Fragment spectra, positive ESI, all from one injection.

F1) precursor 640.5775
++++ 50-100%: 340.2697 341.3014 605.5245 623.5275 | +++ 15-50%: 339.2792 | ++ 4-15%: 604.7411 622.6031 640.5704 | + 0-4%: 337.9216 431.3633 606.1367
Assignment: Best ion formula, uncertain: C39H76NO5+. The selected precursor is its M+2 isotope peak. It comes off at 1400 s.

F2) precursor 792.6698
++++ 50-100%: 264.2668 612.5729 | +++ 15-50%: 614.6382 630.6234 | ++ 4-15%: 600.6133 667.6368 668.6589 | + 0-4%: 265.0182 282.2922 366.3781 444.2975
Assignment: Probably HexCer 42:2;O2, C48H91NO8, as [M+H-H2O]+. This scan alone may not settle the call. Estimated probability 0.78. It comes off at 1409 s.
Peaks:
  612.5729: C41H74NO2+
  667.6368: C46H83O2+

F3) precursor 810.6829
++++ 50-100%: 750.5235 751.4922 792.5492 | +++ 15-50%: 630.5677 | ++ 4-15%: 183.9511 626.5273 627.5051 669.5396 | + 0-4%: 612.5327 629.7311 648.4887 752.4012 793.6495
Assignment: Best ion formula, uncertain: C48H92NO8+. This scan alone may not settle the call. Some main peaks are unassigned, so the spectrum may be mixed. It comes off at 1409 s.

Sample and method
Organism: Homo sapiens
MS platform: LTQ Velos ETD
Sample metadata: clinical group: undiagnosed disease network participant (proband or relative); material: blood plasma; method: LC-MS/MS lipidomics positive mode
Data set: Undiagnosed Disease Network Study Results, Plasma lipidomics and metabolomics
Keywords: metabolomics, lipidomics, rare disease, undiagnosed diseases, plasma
